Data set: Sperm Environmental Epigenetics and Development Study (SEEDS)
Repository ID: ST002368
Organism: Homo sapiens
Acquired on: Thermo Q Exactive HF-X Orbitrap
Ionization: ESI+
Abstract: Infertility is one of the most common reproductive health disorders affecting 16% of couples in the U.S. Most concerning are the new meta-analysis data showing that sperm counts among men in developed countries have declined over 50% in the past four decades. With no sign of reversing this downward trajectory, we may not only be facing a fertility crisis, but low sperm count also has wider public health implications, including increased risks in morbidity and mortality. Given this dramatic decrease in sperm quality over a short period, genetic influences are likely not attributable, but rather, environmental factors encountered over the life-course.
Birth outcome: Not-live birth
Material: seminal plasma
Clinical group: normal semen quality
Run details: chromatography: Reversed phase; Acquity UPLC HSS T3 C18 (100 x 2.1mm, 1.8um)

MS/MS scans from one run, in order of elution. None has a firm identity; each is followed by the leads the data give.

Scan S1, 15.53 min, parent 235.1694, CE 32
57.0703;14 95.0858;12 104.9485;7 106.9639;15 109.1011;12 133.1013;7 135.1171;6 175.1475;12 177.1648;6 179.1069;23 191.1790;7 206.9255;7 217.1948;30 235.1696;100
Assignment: Ion formula C15H23O2+; adduct and structure open. (p = 0.92) The spectrum may be mixed.
Peak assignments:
- 57.0703 = C4H9+
- 95.0858 = C7H11+
- 109.1011 = C8H13+
- 133.1013 = C10H13+
- 135.1171 = C10H15+
- 175.1475 = C13H19+ (loss of C2H4O2)
- 177.1648 = C13H21+ (loss of C2H2O2)
- 179.1069 = C11H15O2+ (loss of C4H8)
- 191.1790 = C14H23+ (loss of CO2)
- 235.1696 = precursor

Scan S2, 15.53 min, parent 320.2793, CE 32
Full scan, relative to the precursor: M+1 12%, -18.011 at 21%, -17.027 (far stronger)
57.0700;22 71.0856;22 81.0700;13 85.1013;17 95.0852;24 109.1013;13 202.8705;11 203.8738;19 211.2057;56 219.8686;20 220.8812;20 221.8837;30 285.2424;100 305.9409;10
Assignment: Probably MG 14:0, C17H34O4, as [M+NH4]+. (p = 0.83).
Peak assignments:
- 57.0700 = C4H9+
- 71.0856 = C5H11+
- 81.0700 = C6H9+
- 85.1013 = C6H13+
- 95.0852 = C7H11+
- 109.1013 = C8H13+
- 211.2057 = C14H27O+
- 285.2424 = C17H33O3+ (loss of H2O + NH3)

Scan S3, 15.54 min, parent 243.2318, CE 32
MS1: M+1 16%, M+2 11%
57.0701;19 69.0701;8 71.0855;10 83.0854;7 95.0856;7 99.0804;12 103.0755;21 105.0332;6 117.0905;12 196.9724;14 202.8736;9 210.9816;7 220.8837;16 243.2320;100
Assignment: Best ion formula, uncertain: C15H31O2+. This scan alone may not settle the call. (p = 0.83).
Peak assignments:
- 57.0701 = C4H9+
- 69.0701 = C5H9+
- 71.0855 = C5H11+
- 83.0854 = C6H11+
- 95.0856 = C7H11+
- 99.0804 = C6H11O+
- 103.0755 = C5H11O2+
- 117.0905 = C6H13O2+
- 243.2320 = precursor
Candidates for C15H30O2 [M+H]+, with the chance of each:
- Methyl tetradecanoate, CCCCCCCCCCCCCC(=O)OC 18%
- other 82%

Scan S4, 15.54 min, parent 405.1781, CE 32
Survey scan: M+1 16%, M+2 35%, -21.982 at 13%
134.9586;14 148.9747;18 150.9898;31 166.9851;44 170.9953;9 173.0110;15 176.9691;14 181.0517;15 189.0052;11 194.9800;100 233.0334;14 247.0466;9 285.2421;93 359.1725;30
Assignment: Mass differences fit CH2O2 to 359.1725.

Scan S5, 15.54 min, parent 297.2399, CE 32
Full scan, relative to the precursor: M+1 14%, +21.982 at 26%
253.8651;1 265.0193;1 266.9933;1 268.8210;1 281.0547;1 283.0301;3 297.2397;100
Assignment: Reads as siloxane background ion. This scan alone may not settle the call. (p = 0.93)

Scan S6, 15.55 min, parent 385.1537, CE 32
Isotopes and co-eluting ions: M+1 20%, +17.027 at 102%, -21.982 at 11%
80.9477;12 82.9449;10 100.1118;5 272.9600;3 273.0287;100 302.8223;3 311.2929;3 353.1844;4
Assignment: [M+Na]+ of C20H27O4P, probably 2-Ethylhexyl diphenyl phosphate, CCCCC(CC)COP(=O)(Oc1ccccc1)Oc1ccccc1. (p = 0.86).
Peak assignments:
- 273.0287 = C12H11NaO4P+
Candidates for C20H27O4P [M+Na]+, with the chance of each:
- 2-Ethylhexyl diphenyl phosphate, CCCCC(CC)COP(=O)(Oc1ccccc1)Oc1ccccc1 86%
- other 14%

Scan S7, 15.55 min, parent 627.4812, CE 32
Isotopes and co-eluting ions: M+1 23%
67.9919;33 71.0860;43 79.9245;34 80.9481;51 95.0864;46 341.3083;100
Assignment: Ion formula C34H68NaO8+; adduct and structure open. Another ion of the same compound would help confirm this.

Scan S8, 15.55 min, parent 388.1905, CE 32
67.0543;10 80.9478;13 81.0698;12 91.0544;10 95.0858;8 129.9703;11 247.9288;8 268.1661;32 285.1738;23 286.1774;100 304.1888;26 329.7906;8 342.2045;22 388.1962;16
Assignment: Fragments with one fitting formula: 95.0858 C7H11+, 91.0544 C7H7+, 81.0698 C6H9+, 67.0543 C5H7+. The spectrum may be mixed.

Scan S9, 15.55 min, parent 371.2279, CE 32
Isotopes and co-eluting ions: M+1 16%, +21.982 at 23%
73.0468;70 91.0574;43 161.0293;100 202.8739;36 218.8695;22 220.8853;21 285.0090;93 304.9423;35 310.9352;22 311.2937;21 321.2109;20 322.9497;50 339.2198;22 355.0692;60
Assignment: Best ion formula, uncertain: C16H35O9+. This spectrum alone may not be enough to confirm it. Some main peaks are unassigned, so the spectrum may be mixed.

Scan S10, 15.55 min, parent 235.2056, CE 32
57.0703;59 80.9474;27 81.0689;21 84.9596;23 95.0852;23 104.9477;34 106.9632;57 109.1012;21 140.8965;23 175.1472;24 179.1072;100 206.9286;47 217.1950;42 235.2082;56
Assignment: C16H27O+; most likely C16H26O as [M+H]+. No structure assigned. The spectrum may be mixed.

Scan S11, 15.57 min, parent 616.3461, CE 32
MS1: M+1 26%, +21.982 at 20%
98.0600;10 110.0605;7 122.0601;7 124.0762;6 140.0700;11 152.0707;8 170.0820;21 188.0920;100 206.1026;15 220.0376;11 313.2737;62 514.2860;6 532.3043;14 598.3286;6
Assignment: C27H55NO12P+; most likely C27H54NO12P as [M+H]+. No structure assigned. Class: Glycerophospholipids. (p = 0.85).
Peak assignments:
- 98.0600 = C5H8NO+
- 110.0605 = C6H8NO+
- 122.0601 = C7H8NO+
- 124.0762 = C7H10NO+
- 140.0700 = C7H10NO2+
- 152.0707 = C8H10NO2+
- 170.0820 = C8H12NO3+
- 188.0920 = C8H14NO4+
- 206.1026 = C8H16NO5+
- 220.0376 = C7H11NO5P+
- 313.2737 = C19H37O3+
- 532.3043 = C26H47NO8P+ (loss of CH8O4)
Candidates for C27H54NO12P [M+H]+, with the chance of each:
- CCCCCCCCCCCCCCCC(=O)OCC(O)COP(=O)(O)OCCNCC1(O)OCC(O)C(O)C1O 41%
- CCCCCCCCCCCCCCCC(=O)OC(CO)COP(=O)(O)OCCNCC1(O)OCC(O)C(O)C1O 13%
- other 46%

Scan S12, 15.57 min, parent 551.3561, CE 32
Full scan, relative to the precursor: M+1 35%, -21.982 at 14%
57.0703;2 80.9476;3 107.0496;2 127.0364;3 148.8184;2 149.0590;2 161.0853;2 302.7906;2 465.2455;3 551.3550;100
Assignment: C29H52NaO8+; most likely C29H52O8 as [M+Na]+. No structure assigned. Class: Benzene and substituted derivatives. This scan alone may not settle the call. (p = 0.92).
Peak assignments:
- 57.0703 = C4H9+
- 107.0496 = C7H7O+
- 127.0364 = C4H8NaO3+
- 149.0590 = C9H9O2+
- 465.2455 = C23H38NaO8+ (loss of C6H14)
- 551.3550 = precursor
Candidates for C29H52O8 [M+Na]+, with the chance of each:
- CCCCCCC(C)(C)c1ccc(OCCOCCOCCOCCOCCOCCOCCO)cc1 44%
- CCC(C)(C)CC(C)(C)c1ccc(OCCOCCOCCOCCOCCOCCOCCO)cc1 (in silico) 3%
- other 53%

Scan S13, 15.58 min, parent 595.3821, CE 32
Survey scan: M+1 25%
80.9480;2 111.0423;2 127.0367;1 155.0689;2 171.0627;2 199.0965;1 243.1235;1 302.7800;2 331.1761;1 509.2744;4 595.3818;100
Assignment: Best ion formula, uncertain: C33H55O9+. This scan alone may not settle the call.

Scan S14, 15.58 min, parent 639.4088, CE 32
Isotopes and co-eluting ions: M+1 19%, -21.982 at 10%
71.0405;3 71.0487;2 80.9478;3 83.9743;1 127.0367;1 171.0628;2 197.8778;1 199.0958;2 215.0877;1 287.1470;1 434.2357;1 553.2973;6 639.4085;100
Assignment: C33H60NaO10+; most likely C33H60O10 as [M+Na]+. No structure assigned. This scan alone may not settle the call. (p = 0.85).
Peak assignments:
- 71.0487 = C4H7O+
- 127.0367 = C4H8NaO3+
- 171.0628 = C6H12NaO4+
- 199.0958 = C10H15O4+
- 287.1470 = C12H24NaO6+
- 553.2973 = C27H46NaO10+ (loss of C6H14)
- 639.4085 = precursor

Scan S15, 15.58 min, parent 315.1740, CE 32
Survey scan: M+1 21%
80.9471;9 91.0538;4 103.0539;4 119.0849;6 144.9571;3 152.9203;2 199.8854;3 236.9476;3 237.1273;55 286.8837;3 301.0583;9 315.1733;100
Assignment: Mass differences fit C6H6 to 237.1273. Candidate ion formulas, none certain: C23H23O+ (score 0.72, explains 41%). Assuming C23H23O+: assigned ions: 237.1273 C17H17O+, 119.0849 C9H11+, 103.0539 C8H7+, 91.0538 C7H7+.

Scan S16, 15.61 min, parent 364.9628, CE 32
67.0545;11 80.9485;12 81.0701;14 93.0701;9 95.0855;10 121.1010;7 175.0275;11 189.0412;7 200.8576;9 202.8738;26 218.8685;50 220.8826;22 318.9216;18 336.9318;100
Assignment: Reads as inorganic or metal-containing ion. This scan alone may not settle the call. (p = 0.78) The spectrum may be mixed.

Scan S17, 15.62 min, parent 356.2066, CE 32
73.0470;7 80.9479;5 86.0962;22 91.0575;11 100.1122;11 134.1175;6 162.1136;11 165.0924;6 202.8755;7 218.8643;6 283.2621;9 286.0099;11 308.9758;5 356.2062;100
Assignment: Fragments with one fitting formula: 134.1175 C6H16NO2+, 100.1122 C6H14N+, 86.0962 C5H12N+. Possible markers: 86.0962 (leucine or isoleucine immonium).

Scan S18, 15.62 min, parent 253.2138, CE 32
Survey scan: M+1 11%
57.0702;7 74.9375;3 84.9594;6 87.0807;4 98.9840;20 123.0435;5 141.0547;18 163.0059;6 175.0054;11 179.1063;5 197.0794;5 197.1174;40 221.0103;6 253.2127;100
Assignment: Fragments with one fitting formula: 87.0807 C5H11O+, 57.0702 C4H9+.

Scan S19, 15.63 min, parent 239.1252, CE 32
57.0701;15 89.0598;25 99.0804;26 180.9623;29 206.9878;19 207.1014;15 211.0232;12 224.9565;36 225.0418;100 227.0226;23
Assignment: Reads as metal adduct ion. (p = 0.93) The spectrum may be mixed.

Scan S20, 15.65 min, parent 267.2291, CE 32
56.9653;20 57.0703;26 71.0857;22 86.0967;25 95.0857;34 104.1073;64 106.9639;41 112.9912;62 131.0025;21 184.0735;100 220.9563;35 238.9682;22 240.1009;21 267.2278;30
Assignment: Fragments with one fitting formula: 104.1073 C5H14NO+, 71.0857 C5H11+, 57.0703 C4H9+. Possible markers: 104.1073 (choline). The spectrum may be mixed.

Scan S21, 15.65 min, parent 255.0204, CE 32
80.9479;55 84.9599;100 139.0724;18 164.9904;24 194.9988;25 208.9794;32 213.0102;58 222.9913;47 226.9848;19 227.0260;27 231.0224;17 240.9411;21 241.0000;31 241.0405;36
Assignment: Likely calcium adduct ion: CaC6H15O6S+. (p = 0.57) The spectrum may be mixed.

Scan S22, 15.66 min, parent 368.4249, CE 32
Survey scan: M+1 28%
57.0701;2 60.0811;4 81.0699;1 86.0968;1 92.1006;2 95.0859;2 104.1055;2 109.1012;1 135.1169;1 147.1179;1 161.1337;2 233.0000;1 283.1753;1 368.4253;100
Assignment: Best ion formula, uncertain: C25H54N+.

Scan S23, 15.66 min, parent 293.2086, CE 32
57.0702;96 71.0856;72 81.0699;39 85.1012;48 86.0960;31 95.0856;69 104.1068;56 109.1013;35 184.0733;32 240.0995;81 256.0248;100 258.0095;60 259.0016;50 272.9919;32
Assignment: Fragments with one fitting formula: 109.1013 C8H13+, 104.1068 C5H14NO+, 95.0856 C7H11+, 86.0960 C5H12N+, 85.1012 C6H13+, 81.0699 C6H9+, 71.0856 C5H11+, 57.0702 C4H9+. Possible markers: 104.1068 (choline). The spectrum may be mixed.

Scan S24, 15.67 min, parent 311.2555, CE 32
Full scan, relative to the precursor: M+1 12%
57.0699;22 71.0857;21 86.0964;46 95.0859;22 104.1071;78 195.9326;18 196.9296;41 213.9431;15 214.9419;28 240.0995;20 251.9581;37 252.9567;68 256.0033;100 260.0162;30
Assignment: Fragments with one fitting formula: 104.1071 C5H14NO+, 95.0859 C7H11+, 86.0964 C5H12N+, 71.0857 C5H11+, 57.0699 C4H9+. Possible markers: 104.1071 (choline).

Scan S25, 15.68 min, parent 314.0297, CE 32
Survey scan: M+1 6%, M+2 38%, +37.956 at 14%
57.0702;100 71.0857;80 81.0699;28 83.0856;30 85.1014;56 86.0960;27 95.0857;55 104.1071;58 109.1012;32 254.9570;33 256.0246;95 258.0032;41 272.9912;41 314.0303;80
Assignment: Mass differences fit C3H9N to 254.9570. Fragments with one fitting formula: 109.1012 C8H13+, 104.1071 C5H14NO+, 95.0857 C7H11+, 86.0960 C5H12N+, 85.1014 C6H13+, 83.0856 C6H11+, 81.0699 C6H9+, 71.0857 C5H11+, 57.0702 C4H9+. Possible markers: 104.1071 (choline). Candidate ion formulas, none certain: C10H13NNaO7S+ (score 0.10, explains 85%); C8H14ClN3O6P+ (score 0.09, explains 87%).

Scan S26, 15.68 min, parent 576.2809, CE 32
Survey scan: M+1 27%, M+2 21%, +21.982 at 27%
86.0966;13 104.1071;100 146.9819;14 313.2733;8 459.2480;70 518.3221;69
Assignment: Fragments with one fitting formula: 104.1071 C5H14NO+, 86.0966 C5H12N+. Possible markers: 104.1071 (choline).

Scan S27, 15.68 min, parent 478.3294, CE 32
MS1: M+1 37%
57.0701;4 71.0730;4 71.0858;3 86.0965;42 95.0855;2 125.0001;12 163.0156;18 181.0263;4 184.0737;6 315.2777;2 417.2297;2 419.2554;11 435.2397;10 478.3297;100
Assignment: Probably LPC 16:0, C24H50NO7P, as [M+H-H2O]+. (p = 0.80).
Peak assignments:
- 57.0701 = C4H9+
- 71.0858 = C5H11+
- 86.0965 = C5H12N+
- 95.0855 = C7H11+
- 125.0001 = C2H6O4P+
- 163.0156 = C5H8O4P+
- 181.0263 = C5H10O5P+
- 184.0737 = C5H15NO4P+
- 419.2554 = C21H40O6P+ (loss of C3H9N)
- 478.3297 = precursor

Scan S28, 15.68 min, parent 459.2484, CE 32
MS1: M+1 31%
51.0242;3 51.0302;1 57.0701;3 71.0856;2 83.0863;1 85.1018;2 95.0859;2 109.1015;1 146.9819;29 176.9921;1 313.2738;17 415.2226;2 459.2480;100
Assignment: Best ion formula, uncertain: C21H41NaO7P+. Class: Glycerophospholipids. (p = 0.59).
Peak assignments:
- 57.0701 = C4H9+
- 71.0856 = C5H11+
- 85.1018 = C6H13+
- 95.0859 = C7H11+
- 146.9819 = C2H5NaO4P+
- 313.2738 = C19H37O3+
- 415.2226 = C19H37NaO6P+ (loss of C2H4O)
- 459.2480 = precursor
Candidates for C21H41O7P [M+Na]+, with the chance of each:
- CCCCCCCCCCCCCCCC(=O)OCC(O)COP1(=O)OCCO1 (in silico) 12%
- other 88%

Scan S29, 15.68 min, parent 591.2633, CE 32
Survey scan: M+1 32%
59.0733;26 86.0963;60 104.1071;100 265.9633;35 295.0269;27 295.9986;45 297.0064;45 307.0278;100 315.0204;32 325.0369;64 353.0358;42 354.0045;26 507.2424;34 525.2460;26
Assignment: Fragments with one fitting formula: 104.1071 C5H14NO+, 86.0963 C5H12N+. Possible markers: 104.1071 (choline).
